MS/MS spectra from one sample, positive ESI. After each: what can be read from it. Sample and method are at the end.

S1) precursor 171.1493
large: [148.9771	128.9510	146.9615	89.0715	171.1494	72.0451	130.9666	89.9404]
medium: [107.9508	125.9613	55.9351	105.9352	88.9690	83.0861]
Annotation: Ion C9H19N2O+, likely [M+H]+ of C9H18N2O; structure open. Much of the strong signal is not assigned to this ion. tR 305 s.

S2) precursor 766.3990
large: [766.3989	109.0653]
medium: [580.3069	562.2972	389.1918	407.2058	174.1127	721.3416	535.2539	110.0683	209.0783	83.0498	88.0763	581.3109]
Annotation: Tentatively Leucomycin A9, COC1C(O)CC(=O)OC(C)CC=CC=CC(O)C(C)CC(CC=O)C1OC1OC(C)C(OC2CC(C)(O)C(OC(C)=O)C(C)O2)C(N(C)C)C1O or a related isomer (C37H61NO14, [M+Na]+). tR 305 s.
Annotated peaks: 766.3989 precursor; 721.3416 C35H54NaO14+ (loss of C2H7N); 535.2539 C28H39O10+; 407.2058 C20H32NaO7+; 389.1918 C29H25O+; 209.0783 C9H14NaO4+; 174.1127 C8H16NO3+; 109.0653 C7H9O+; 88.0763 C4H10NO+; 83.0498 C5H7O+
Possible structures for C37H61NO14 [M+Na]+ (probability): 21% Leucomycin A9, COC1C(O)CC(=O)OC(C)CC=CC=CC(O)C(C)CC(CC=O)C1OC1OC(C)C(OC2CC(C)(O)C(OC(C)=O)C(C)O2)C(N(C)C)C1O; 3% COC1C(O)CC(=O)OC(C)CC=CC=CC(O)C(C)CC(CC=O)C1OC1OC(C)C(OC2CC(C)(OC(C)=O)C(O)C(C)O2)C(N(C)C)C1O; 76% not listed

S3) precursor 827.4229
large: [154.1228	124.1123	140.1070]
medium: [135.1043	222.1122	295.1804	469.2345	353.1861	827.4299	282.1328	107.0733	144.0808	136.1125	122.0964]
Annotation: Ion C46H59N4O10+, likely [M+H]+ of C46H58N4O10; structure open. tR 304 s.
Annotated peaks: 827.4299 precursor; 469.2345 C26H33N2O6+; 353.1861 C21H25N2O3+; 295.1804 C19H23N2O+; 282.1328 C12H18N4O4+•; 222.1122 C12H16NO3+; 154.1228 C9H16NO+; 144.0808 C10H10N+; 140.1070 C8H14NO+; 136.1125 C9H14N+; 135.1043 C9H13N+•; 124.1123 C8H14N+; 122.0964 C8H12N+; 107.0733 C7H9N+•
Possible structures for C46H58N4O10 [M+H]+ (probability): 10% CCC1(O)CC2CN(CCc3c([nH]c4ccccc34)C(C(=O)OC)(c3cc4c(cc3OC)N(C)C3C(O)(C(=O)OC)C(OC(C)=O)C5(CC)C=CC[N+]6([O-])CCC43C56)C2)C1; 7% CCC1(O)CC2CC(C(=O)OC)(c3cc4c(cc3OC)N(C)C3C(O)(C(=O)OC)C(OC(C)=O)C5(CC)C=CCN6CCC43C65)c3[nH]c4ccccc4c3CC[N+]([O-])(C2)C1; 7% CCC1(O)CC2CN(CCc3c([nH]c4ccccc34)C(C(=O)OC)(c3cc4c(cc3OC)N(C)C3C(O)(C(=O)OC)C(OC(=O)CO)C5(CC)C=CCN6CCC43C65)C2)C1; 76% not listed

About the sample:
Instrument: Q Exactive HF
Preparation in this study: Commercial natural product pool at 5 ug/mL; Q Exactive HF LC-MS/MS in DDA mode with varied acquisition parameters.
Study design: A commercial natural products pool at 5 ug/mL was analysed by LC-MS/MS with data-dependent acquisition. Individual DDA parameters (AGC target, collision energy, Top N, exclusion, isolation window, resolution, microscans) were varied to find the best settings.
Material: commercial natural products pool
Method: DDA, isolation window setting 4
Dose: 5 ug/mL
Project: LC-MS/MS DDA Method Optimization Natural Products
